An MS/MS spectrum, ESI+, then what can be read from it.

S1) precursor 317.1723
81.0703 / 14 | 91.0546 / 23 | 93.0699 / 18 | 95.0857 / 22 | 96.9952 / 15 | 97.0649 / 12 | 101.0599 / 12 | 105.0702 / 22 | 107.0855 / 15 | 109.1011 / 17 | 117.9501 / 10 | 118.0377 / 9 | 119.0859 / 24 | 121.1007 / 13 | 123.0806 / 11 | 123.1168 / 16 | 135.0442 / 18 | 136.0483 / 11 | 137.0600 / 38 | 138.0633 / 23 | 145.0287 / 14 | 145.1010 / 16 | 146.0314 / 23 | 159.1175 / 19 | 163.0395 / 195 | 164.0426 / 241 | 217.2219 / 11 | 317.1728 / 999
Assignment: Tentative composition C17H26NaO4+. It comes off at 11.9 min.

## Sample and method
Sample origin: Solanum lycopersicum
MS platform: Q Exactive
Study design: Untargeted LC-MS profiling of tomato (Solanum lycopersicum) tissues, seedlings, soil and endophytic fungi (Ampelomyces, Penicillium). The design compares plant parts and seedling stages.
This injection: method: Scherzo column, positive ESI, Q Exactive; material: Locular Tissue; extract: methanol-water (1:1)
Title: Tomato Endophyte Positive Mode
Accession: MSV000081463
